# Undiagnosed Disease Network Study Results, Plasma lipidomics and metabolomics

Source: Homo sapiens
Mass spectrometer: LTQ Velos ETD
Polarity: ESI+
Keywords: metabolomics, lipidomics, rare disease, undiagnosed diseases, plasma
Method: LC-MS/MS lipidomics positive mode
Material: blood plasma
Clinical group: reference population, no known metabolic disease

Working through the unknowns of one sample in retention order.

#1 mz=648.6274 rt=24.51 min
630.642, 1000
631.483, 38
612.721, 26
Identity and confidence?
The ion is C42H82NO3+. This scan alone may not settle the call. Some main peaks are unassigned, so the spectrum may be mixed.

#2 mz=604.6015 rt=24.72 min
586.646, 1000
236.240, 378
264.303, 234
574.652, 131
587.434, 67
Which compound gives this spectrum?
The ion is C40H78NO2+. This scan alone may not settle the call. Some main peaks are unassigned, so the spectrum may be mixed.

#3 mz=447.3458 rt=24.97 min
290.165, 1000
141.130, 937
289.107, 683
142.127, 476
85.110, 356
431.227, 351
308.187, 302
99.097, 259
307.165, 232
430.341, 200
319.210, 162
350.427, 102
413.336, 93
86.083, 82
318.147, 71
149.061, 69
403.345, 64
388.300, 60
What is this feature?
Tentative composition C28H47O4+. This scan alone may not settle the call. Some main peaks are unassigned, so the spectrum may be mixed.

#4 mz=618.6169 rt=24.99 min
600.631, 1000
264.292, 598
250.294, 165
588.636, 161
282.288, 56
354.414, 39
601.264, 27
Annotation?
Tentative composition C41H80NO2+. This scan alone may not settle the call. Some main peaks are unassigned, so the spectrum may be mixed.

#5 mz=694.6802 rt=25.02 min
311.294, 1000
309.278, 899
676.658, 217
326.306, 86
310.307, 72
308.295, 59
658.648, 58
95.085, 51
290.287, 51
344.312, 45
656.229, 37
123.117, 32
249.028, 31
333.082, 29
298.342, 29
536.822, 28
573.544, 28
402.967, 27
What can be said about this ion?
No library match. Formula candidates: C43H88N3O3+ (44% of fragment height). Fragments with one fitting formula: 95.085 C7H11+.

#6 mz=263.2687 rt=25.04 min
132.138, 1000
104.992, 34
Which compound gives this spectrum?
Tentative composition C14H35N2O2+. Confidence 0.74.
Assigned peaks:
132.138 = C7H18NO+

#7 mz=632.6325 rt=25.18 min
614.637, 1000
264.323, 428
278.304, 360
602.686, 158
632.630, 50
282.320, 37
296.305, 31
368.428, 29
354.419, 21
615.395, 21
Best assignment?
The ion is C42H82NO2+. This scan alone may not settle the call. Some main peaks are unassigned, so the spectrum may be mixed.

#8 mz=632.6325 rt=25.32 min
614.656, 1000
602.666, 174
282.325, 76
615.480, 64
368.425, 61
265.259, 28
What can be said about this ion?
Likely inorganic or metal-containing ion. Confidence 0.80.

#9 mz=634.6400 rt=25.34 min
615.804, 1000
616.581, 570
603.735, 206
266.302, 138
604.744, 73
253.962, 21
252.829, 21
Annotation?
Tentative composition C42H82NO2+. What was isolated is the M+2 isotope of that ion.

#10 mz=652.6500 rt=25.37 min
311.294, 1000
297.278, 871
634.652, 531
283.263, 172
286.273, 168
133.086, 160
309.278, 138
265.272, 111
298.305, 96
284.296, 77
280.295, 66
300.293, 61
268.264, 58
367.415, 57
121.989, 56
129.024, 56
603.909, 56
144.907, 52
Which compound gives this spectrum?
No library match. No confident formula. Fragments with one fitting formula: 133.086 C6H13O3+.

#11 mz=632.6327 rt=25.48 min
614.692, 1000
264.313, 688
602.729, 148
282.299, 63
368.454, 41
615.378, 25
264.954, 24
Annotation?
Likely inorganic or metal-containing ion. Confidence 0.80.

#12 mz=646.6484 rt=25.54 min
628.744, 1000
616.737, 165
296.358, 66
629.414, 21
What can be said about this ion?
Likely inorganic or metal-containing ion. This scan alone may not settle the call. Confidence 0.78.

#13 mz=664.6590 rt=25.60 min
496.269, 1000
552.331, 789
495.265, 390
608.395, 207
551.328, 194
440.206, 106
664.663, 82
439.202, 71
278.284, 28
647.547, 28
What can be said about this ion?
Tentative composition C43H86NO3+. Some main peaks are unassigned, so the spectrum may be mixed.

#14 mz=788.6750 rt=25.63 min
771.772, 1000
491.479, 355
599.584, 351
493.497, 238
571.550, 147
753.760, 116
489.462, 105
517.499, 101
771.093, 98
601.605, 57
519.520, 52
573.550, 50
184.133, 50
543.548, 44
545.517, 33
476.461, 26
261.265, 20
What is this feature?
Tentative composition C49H90NO6+. This scan alone may not settle the call.

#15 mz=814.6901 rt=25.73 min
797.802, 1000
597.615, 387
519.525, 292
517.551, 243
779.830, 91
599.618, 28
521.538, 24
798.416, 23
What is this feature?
Tentative composition C51H92NO6+. Some main peaks are unassigned, so the spectrum may be mixed.

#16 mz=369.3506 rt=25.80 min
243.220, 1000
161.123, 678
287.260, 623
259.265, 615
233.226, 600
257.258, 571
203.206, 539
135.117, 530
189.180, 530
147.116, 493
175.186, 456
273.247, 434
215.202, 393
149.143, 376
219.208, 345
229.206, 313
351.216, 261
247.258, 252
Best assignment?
Tentative composition C27H45+. This scan alone may not settle the call. Some main peaks are unassigned, so the spectrum may be mixed.

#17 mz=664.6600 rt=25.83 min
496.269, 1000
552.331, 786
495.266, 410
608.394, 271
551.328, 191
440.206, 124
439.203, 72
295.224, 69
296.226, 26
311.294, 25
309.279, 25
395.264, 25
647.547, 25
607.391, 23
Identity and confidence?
Tentative composition C43H86NO3+. Some main peaks are unassigned, so the spectrum may be mixed.

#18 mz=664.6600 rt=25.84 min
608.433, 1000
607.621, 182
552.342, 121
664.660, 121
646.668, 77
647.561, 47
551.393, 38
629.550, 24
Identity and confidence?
Tentative composition C43H86NO3+. This scan alone may not settle the call. Some main peaks are unassigned, so the spectrum may be mixed.

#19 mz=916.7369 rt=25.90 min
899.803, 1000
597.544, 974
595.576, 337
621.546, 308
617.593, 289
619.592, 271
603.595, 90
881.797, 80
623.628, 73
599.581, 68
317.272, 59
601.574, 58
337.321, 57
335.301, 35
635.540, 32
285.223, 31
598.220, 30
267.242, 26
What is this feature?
Tentative composition C59H98NO6+.

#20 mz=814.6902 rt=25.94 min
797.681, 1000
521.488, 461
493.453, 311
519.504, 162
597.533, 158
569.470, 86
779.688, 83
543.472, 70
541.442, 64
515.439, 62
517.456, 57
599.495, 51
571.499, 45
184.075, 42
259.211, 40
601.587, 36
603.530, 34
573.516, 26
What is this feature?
Tentative composition C51H92NO6+.

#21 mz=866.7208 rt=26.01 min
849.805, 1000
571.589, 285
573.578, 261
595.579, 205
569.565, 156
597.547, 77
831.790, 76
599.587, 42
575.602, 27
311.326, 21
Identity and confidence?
Tentative composition C55H96NO6+. Some main peaks are unassigned, so the spectrum may be mixed.

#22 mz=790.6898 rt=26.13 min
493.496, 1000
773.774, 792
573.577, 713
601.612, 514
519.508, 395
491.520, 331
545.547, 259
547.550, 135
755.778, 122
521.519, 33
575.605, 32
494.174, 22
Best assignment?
The ion is C49H92NO6+. This scan alone may not settle the call.

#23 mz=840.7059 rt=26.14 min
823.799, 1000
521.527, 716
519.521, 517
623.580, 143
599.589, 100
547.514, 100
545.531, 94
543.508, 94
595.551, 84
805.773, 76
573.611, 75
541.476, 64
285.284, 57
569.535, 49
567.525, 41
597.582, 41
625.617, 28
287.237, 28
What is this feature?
Tentative composition C53H94NO6+.

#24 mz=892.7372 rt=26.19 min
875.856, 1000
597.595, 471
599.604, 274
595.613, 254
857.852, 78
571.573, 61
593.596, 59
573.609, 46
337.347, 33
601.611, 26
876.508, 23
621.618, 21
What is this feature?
Tentative composition C57H98NO6+. This scan alone may not settle the call. Some main peaks are unassigned, so the spectrum may be mixed.

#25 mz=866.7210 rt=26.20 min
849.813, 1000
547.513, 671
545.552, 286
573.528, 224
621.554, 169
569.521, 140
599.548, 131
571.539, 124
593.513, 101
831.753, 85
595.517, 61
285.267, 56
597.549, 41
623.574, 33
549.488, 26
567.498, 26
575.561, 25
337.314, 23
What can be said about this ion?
Tentative composition C55H96NO6+.
